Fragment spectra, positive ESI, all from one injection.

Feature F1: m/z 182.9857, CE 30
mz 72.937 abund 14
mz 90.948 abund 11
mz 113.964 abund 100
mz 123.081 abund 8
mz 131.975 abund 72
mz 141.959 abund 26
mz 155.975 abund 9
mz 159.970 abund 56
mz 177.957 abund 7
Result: Reads as inorganic or metal-containing ion. (p = 0.80). Eluted at 12.1 min.

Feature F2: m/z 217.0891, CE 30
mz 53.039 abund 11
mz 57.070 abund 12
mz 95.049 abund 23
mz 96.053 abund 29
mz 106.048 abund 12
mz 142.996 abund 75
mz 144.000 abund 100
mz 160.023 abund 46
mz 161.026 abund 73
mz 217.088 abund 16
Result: Likely magnesium adduct ion: MgC4H16N3O4Na+. (p = 0.55). Eluted at 12.1 min.

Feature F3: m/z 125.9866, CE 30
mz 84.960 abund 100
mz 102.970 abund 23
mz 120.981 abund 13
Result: Likely calcium adduct ion: CaC3H4NO2+. (p = 0.65). Eluted at 12.1 min.

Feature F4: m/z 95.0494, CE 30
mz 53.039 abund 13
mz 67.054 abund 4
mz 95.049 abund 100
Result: Losses from the precursor: CO to 67.054, C2H2O to 53.039. Likely formula C6H6O ([M+H]+, ion C6H7O+). (p = 0.86). Eluted at 12.1 min.
Ranked candidates for C6H6O [M+H]+: Phenol, Oc1ccccc1, p=41%; bicyclo[2.2.0]hex-5-en-2-one, O=C1CC2C=CC12, p=4%; something else, p=55%

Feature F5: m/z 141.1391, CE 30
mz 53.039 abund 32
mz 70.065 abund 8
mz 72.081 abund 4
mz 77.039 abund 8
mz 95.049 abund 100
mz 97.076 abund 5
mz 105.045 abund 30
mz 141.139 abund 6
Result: Assigned ions: 97.076 C5H9N2+, 77.039 C6H5+, 70.065 C4H8N+, 53.039 C4H5+. Likely formula C8H16N2 ([M+H]+, ion C8H17N2+). Much of the strong signal is not assigned to this ion. The spectrum may be mixed. Eluted at 12.1 min.

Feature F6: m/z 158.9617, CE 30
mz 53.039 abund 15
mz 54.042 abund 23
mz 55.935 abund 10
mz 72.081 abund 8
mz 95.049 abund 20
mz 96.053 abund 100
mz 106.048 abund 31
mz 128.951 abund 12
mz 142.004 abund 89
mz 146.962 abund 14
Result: Formula: undetermined. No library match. The spectrum may be mixed. Eluted at 12.1 min.

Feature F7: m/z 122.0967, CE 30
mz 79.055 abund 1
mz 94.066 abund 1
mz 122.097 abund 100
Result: Losses from the precursor: C2H4 to 94.066. Likely formula C8H11N ([M+H]+, ion C8H12N+). This scan alone may not settle the call. (p = 0.88). Eluted at 12.1 min.
Ranked candidates for C8H11N [M+H]+: 5-Ethyl-2-methylpyridine, CCc1ccc(C)nc1, p=33%; 4-ethylaniline, CCc1ccc(N)cc1, p=10%; 2,4,6-Trimethylpyridine, Cc1cc(C)nc(C)c1, p=7%; something else, p=50%

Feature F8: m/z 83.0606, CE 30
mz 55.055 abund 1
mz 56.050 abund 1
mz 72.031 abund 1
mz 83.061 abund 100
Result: Losses from the precursor: HCN to 56.050. Likely formula C4H6N2 ([M+H]+, ion C4H7N2+). Eluted at 12.1 min.

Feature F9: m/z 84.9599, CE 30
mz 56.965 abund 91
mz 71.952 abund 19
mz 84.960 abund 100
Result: Reads as inorganic or metal-containing ion. This scan alone may not settle the call. (p = 0.78). Eluted at 12.2 min.

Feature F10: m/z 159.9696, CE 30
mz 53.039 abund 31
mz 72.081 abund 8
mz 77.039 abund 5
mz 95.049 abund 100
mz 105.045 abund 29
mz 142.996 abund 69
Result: Formula: undetermined. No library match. Eluted at 12.2 min.

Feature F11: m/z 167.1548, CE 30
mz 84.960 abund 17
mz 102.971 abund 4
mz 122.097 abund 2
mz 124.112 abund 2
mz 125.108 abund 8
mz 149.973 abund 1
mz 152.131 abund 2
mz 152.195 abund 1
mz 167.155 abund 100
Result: Losses from the precursor: C3H6 to 125.108, C2H7N to 122.097. Fragments: 125.108 C7H13N2+, 124.112 C8H14N+, 122.097 C8H12N+. Best ion formula, uncertain: C10H19N2+. Eluted at 12.2 min.

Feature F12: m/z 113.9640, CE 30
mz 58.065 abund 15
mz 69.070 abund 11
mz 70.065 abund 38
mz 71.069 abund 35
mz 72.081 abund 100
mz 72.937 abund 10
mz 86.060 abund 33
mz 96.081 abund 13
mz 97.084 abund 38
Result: Formula: undetermined. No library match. The spectrum may be mixed. Eluted at 12.2 min.

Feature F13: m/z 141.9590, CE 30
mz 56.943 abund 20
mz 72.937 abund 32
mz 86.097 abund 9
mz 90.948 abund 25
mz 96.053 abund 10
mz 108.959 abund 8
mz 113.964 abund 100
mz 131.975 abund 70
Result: Reads as inorganic or metal-containing ion. (p = 0.80). Eluted at 12.2 min.

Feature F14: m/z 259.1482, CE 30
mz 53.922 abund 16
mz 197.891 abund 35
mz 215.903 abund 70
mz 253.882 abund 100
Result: Reads as inorganic or metal-containing ion. This scan alone may not settle the call. (p = 0.78). Eluted at 12.2 min.

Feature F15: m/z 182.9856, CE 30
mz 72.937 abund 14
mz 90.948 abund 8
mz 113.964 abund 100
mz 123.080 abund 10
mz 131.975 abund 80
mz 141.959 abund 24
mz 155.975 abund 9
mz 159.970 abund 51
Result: Reads as inorganic or metal-containing ion. (p = 0.80). Eluted at 12.2 min.

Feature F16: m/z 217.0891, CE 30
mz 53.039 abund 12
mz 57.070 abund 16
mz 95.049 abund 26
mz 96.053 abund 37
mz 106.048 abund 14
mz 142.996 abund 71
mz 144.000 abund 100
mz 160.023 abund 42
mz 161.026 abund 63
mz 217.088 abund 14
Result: Likely magnesium adduct ion: MgC4H16N3O4Na+. (p = 0.55). Eluted at 12.2 min.

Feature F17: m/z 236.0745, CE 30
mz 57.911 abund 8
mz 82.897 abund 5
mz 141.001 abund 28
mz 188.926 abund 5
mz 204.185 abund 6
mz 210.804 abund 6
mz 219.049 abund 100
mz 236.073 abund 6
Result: Losses from the precursor: NH3 to 219.049. Assigned ions: 219.049 C12H11O2S+, 141.001 C6H5O2S+. Best ion formula, uncertain: C12H14NO2S+. (p = 0.73). Eluted at 12.2 min.

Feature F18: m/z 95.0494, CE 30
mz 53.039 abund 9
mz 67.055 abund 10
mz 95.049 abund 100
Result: Losses from the precursor: CO to 67.055, C2H2O to 53.039. Fragment formulas: 67.055 C5H7+, 53.039 C4H5+. Likely formula C6H6O ([M+H]+, ion C6H7O+). (p = 0.86). Eluted at 12.2 min.
Ranked candidates for C6H6O [M+H]+: Phenol, Oc1ccccc1, p=41%; bicyclo[2.2.0]hex-5-en-2-one, O=C1CC2C=CC12, p=4%; something else, p=55%

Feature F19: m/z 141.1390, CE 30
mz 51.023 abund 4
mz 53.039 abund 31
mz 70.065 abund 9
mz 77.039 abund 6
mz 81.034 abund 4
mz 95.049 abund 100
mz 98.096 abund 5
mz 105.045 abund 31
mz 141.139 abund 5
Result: Assigned ions: 70.065 C4H8N+, 53.039 C4H5+. Likely formula C8H16N2 ([M+H]+, ion C8H17N2+). Much of the strong signal is not assigned to this ion. The spectrum may be mixed. Eluted at 12.2 min.

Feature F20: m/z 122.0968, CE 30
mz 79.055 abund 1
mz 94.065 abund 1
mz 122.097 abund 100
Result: Losses from the precursor: C2H4 to 94.065. Likely formula C8H11N ([M+H]+, ion C8H12N+). This scan alone may not settle the call. (p = 0.90). Eluted at 12.2 min.
Ranked candidates for C8H11N [M+H]+: 5-Ethyl-2-methylpyridine, CCc1ccc(C)nc1, p=37%; 2,4,6-Trimethylpyridine, Cc1cc(C)nc(C)c1, p=9%; 4-ethylaniline, CCc1ccc(N)cc1, p=9%; something else, p=45%

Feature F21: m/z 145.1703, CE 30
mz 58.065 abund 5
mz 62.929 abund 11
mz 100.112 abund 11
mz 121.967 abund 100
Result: Fragments: 100.112 C6H14N+, 58.065 C3H8N+. Likely formula C8H20N2 ([M+H]+, ion C8H21N2+). Much of the strong signal is not assigned to this ion. The spectrum may be mixed. Eluted at 12.2 min.

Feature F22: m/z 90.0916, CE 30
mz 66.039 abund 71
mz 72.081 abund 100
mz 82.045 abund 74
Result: Losses from the precursor: H2O to 72.081. Likely formula C4H11NO ([M+H]+, ion C4H12NO+). Eluted at 12.2 min.

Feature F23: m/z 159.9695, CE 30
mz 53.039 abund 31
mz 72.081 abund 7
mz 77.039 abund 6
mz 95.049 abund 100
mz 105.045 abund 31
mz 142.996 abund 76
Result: Formula: undetermined. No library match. The spectrum may be mixed. Eluted at 12.2 min.

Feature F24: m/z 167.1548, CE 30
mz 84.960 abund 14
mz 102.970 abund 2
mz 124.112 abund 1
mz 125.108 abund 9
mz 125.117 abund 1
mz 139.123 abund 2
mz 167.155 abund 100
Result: Losses from the precursor: C2H4 to 139.123, C3H6 to 125.108. The ion is C10H19N2+. This scan alone may not settle the call. Eluted at 12.2 min.

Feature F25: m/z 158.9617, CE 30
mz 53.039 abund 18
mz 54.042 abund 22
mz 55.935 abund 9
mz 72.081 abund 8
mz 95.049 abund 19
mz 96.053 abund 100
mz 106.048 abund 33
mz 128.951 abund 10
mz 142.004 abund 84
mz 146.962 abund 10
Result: Formula: undetermined. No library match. The spectrum may be mixed. Eluted at 12.2 min.

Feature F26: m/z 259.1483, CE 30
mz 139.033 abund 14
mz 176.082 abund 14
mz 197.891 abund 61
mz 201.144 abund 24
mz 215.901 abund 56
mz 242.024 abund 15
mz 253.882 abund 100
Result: Reads as inorganic or metal-containing ion. This scan alone may not settle the call. (p = 0.78). Eluted at 12.2 min.

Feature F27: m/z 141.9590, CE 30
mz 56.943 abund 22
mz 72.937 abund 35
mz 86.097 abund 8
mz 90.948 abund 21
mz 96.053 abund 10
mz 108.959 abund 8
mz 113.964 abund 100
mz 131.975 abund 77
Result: Reads as inorganic or metal-containing ion. (p = 0.80). Eluted at 12.2 min.

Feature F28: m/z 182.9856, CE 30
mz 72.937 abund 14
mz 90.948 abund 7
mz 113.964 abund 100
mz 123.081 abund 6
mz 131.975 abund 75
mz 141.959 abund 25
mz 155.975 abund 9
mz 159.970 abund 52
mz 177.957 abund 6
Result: Reads as inorganic or metal-containing ion. (p = 0.80). Eluted at 12.2 min.

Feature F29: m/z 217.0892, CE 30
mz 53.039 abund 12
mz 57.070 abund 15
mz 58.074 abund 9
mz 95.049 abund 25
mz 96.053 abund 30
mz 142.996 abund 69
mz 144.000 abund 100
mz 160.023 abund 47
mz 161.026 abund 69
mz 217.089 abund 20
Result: Likely magnesium adduct ion: MgC4H16N3O4Na+. (p = 0.55). Eluted at 12.2 min.

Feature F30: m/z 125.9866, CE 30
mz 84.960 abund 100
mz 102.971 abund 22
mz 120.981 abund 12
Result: Likely calcium adduct ion: CaC3H4NO2+. (p = 0.65). Eluted at 12.2 min.

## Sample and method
Source: Homo sapiens
Instrument: Thermo Q Exactive Plus Orbitrap
Study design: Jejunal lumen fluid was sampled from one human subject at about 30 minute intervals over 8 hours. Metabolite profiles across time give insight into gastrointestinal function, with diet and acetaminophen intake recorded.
This injection: method: HILIC, positive mode; material: jejunum lumen supernatant; time: time point 2; factor: Time point 2
Project: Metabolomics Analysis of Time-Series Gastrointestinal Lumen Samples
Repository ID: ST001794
